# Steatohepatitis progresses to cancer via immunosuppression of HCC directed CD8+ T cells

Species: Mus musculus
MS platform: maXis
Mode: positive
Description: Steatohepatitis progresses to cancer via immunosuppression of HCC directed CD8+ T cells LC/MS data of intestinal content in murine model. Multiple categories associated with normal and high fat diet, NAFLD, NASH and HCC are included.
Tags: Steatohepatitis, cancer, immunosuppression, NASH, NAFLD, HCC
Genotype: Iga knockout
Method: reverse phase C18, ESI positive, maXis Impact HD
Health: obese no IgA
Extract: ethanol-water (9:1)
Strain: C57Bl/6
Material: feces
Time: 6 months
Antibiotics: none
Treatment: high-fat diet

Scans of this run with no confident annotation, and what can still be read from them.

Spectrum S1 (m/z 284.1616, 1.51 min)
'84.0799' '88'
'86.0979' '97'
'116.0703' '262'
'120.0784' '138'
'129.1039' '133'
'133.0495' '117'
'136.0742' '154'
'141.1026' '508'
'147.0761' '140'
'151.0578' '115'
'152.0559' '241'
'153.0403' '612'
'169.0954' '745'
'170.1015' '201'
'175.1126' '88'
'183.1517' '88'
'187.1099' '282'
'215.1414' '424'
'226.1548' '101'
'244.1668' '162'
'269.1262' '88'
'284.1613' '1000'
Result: Best ion formula, uncertain: C13H22N3O4+. A better scan would help confirm this.

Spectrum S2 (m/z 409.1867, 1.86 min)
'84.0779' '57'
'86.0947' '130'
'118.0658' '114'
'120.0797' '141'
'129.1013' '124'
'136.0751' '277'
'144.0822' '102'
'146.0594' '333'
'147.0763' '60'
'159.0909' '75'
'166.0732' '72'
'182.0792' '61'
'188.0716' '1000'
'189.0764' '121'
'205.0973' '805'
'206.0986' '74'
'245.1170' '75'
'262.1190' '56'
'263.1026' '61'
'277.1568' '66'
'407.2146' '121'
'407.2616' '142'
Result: Best ion formula, uncertain: C22H25N4O4+. Estimated probability 0.83.
Peak formulas, by exact mass: 263.1026: C13H15N2O4+; 262.1190: C13H16N3O3+; 245.1170: C15H17O3+; 205.0973: C11H13N2O2+; 159.0909: C10H11N2+; 147.0763: C5H11N2O3+; 146.0594: C9H8NO+; 136.0751: C8H10NO+; 129.1013: C6H13N2O+; 120.0797: C8H10N+; 118.0658: C8H8N+

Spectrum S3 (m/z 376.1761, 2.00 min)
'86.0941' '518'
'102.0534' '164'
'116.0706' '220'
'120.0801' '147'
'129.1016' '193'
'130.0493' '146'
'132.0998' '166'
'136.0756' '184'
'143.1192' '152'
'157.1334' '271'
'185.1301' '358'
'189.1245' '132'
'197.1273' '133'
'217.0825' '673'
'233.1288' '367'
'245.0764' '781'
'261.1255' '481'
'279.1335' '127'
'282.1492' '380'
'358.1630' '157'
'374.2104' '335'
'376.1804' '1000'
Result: Mass differences fit H2O to 358.1630. Low-mass fragments fit 130.0493 C5H8NO3+, 120.0801 C8H10N+, 116.0706 C5H10NO2+.

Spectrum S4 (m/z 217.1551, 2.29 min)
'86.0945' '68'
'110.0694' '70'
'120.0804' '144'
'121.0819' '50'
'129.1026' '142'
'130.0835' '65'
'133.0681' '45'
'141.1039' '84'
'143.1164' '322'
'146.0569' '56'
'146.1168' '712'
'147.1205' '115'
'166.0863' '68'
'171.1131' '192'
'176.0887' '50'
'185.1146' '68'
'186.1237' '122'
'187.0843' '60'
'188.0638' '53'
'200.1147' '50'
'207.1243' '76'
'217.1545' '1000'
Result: Best ion formula, uncertain: C10H21N2O3+. Likely class: Carboxylic acids and derivatives. Estimated probability 0.61.
Peak formulas, by exact mass: 217.1545: C10H21N2O3+ precursor; 171.1131: C8H15N2O2+; 146.1168: C7H16NO2+; 129.1026: C6H13N2O+; 120.0804: C8H10N+

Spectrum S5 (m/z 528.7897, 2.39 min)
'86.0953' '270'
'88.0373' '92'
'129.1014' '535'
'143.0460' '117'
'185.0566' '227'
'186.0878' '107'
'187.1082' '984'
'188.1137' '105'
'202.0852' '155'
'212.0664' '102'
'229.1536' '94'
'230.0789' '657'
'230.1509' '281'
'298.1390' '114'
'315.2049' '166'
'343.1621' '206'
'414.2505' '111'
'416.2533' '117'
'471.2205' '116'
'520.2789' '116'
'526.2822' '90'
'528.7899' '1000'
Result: No confident match or formula.

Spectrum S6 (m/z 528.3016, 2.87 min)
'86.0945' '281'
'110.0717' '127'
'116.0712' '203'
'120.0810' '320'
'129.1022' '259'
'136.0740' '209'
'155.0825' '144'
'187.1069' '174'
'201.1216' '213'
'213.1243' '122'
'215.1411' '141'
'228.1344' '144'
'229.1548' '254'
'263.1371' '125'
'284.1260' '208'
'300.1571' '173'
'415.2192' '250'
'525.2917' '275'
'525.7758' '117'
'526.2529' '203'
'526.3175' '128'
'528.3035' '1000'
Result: Low-mass fragments fit 120.0810 C8H10N+, 116.0712 C5H10NO2+.

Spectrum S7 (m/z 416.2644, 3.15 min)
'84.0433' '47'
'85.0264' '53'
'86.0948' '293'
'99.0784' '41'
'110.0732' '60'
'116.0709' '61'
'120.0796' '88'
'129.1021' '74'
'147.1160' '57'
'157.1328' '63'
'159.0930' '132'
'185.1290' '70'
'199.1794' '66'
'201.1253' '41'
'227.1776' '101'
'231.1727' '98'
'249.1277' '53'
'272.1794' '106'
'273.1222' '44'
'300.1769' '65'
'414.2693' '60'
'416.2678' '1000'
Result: Low-mass fragments fit 147.1160 C11H15+, 116.0709 C5H10NO2+.

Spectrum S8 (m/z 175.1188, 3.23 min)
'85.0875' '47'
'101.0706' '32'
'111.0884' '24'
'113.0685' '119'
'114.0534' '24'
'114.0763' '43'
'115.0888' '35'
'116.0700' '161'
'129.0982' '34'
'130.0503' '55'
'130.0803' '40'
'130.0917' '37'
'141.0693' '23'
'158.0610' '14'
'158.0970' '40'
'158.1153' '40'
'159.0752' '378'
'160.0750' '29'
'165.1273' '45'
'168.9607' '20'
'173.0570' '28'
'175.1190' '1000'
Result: Best ion formula, uncertain: C6H15N4O2+. This spectrum alone may not be enough to confirm it.

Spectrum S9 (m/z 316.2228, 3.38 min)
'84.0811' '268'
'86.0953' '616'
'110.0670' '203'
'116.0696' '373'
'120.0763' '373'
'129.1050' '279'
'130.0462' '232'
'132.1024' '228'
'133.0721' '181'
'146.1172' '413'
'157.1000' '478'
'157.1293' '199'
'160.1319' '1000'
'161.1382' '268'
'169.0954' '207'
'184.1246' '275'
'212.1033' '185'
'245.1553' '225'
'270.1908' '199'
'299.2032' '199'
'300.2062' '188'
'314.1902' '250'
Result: Low-mass fragments fit 132.1024 C6H14NO2+, 116.0696 C5H10NO2+, 86.0953 C5H12N+, 84.0811 C5H10N+.

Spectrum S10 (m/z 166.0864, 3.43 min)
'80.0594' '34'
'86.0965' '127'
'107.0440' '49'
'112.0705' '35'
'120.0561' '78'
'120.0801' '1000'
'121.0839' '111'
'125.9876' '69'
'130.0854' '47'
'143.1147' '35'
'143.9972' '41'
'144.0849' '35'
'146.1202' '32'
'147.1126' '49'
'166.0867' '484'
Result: Tentatively Phenylalanine, NC(Cc1ccccc1)C(=O)O (C9H11NO2, [M+H]+). A better scan would help confirm this. Estimated probability 0.70.
Chance of each structure for C9H11NO2 [M+H]+: Phenylalanine, NC(Cc1ccccc1)C(=O)O 70%; none of these 30%
Peak formulas, by exact mass: 166.0867: C9H12NO2+ precursor; 120.0801: C8H10N+

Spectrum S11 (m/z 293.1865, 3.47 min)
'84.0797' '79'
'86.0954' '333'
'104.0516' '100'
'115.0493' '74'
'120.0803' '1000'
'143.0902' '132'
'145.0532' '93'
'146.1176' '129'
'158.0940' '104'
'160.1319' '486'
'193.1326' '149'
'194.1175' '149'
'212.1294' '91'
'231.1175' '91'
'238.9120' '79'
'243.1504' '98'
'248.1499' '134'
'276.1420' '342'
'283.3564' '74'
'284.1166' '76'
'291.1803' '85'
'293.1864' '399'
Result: Ion C16H25N2O3+, likely [M+H]+ of C16H24N2O3; structure open. Estimated probability 0.84.
Chance of each structure for C16H24N2O3 [M+H]+: COC(=O)C(Cc1ccccc1)NC(=O)C(N)CC(C)C 14%; COC(=O)C(CC(C)C)NC(=O)C(N)Cc1ccccc1 10%; none of these 76%
Peak formulas, by exact mass: 243.1504: C15H19N2O+; 194.1175: C11H16NO2+; 193.1326: C11H17N2O+; 146.1176: C7H16NO2+; 120.0803: C8H10N+; 115.0493: C4H7N2O2+; 86.0954: C5H12N+

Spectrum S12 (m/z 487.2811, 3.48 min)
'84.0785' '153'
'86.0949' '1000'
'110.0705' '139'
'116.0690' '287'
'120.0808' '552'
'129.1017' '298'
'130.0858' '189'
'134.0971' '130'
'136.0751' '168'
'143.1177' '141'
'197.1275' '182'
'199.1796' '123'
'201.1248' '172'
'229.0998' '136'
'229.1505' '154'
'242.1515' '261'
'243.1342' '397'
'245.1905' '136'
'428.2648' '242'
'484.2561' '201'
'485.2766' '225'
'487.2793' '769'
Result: Low-mass fragments fit 134.0971 C9H12N+, 120.0808 C8H10N+, 110.0705 C5H8N3+.

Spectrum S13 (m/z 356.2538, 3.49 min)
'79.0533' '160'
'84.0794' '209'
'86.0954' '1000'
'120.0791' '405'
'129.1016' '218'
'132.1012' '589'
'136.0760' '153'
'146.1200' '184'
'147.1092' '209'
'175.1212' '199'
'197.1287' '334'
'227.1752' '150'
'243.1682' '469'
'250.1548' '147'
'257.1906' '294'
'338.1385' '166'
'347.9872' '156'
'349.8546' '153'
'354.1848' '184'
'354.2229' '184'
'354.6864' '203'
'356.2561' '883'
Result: Low-mass fragments fit 136.0760 C8H10NO+, 86.0954 C5H12N+, 79.0533 C6H7+.

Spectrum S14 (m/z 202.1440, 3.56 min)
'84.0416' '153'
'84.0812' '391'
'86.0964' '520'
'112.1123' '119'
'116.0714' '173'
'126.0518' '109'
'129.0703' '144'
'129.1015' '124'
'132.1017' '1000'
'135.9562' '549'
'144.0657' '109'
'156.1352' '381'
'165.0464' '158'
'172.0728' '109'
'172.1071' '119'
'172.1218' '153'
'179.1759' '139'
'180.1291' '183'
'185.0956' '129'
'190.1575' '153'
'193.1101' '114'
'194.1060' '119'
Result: Ion C10H20NO3+, likely [M+H]+ of C10H19NO3; structure open.

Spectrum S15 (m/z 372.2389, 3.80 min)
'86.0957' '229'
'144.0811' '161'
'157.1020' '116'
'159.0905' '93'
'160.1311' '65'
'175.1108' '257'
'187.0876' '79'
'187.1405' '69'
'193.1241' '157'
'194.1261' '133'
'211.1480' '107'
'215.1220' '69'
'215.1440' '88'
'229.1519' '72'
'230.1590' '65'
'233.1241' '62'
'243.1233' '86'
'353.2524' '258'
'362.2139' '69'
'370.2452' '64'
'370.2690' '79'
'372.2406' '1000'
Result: Low-mass fragments fit 157.1020 C12H13+, 144.0811 C10H10N+, 86.0957 C5H12N+.

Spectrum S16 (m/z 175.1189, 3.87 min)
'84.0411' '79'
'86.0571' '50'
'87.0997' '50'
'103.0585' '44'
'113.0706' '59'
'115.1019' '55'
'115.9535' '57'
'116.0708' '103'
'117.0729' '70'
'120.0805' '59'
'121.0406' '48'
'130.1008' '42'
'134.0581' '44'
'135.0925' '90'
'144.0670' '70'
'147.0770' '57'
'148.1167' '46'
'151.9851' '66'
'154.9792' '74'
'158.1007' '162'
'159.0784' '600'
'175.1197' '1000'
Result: The ion is C6H15N4O2+. A better scan would help confirm this.

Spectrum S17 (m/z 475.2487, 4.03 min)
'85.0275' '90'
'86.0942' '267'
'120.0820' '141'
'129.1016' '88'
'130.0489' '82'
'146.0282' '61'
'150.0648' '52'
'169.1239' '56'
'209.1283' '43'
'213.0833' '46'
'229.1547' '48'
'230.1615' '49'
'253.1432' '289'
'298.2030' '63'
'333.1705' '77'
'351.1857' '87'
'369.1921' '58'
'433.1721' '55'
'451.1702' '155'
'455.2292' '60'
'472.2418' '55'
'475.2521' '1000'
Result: Low-mass fragments fit 130.0489 C5H8NO3+, 85.0275 C4H5O2+.

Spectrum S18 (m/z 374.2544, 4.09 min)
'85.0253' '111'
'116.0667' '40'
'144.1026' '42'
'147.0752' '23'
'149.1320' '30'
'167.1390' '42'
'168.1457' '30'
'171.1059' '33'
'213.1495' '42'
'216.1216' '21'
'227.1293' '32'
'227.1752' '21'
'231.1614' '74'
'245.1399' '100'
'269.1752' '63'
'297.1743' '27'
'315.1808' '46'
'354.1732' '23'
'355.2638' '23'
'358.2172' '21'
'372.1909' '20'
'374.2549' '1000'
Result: Mass differences fit C3H9N to 315.1808. Low-mass fragments fit 149.1320 C11H17+, 144.1026 C7H14NO2+.

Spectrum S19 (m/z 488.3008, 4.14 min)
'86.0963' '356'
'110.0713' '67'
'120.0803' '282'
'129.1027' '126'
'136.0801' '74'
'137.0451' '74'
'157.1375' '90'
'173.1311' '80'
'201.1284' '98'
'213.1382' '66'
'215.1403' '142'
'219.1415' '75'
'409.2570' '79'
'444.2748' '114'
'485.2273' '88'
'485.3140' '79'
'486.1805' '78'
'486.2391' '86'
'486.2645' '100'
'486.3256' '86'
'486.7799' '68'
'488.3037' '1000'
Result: Low-mass fragments fit 129.1027 C6H13N2O+, 120.0803 C8H10N+, 86.0963 C5H12N+.

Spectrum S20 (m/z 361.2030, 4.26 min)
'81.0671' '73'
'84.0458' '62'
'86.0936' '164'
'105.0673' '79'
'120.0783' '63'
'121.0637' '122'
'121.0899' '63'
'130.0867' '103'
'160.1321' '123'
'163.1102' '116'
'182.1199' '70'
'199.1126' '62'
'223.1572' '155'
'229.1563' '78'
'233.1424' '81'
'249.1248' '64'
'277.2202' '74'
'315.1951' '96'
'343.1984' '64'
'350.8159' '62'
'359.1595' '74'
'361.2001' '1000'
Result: Best ion formula, uncertain: C21H29O5+.

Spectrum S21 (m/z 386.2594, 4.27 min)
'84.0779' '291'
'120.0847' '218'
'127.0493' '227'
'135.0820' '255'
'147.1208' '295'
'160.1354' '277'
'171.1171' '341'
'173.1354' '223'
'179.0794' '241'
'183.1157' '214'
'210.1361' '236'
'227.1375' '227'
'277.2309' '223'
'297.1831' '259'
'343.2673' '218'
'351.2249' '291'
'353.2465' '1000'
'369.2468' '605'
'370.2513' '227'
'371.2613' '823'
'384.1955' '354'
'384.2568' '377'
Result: Low-mass fragments fit 171.1171 C13H15+, 127.0493 C5H7N2O2+.

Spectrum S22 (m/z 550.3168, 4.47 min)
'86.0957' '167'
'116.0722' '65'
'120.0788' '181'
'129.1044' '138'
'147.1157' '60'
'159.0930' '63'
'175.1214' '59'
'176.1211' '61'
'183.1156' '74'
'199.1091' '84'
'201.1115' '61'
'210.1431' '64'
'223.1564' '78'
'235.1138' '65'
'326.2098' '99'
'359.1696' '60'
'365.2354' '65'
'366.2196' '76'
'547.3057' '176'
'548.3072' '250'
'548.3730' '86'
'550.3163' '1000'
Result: Low-mass fragments fit 86.0957 C5H12N+.
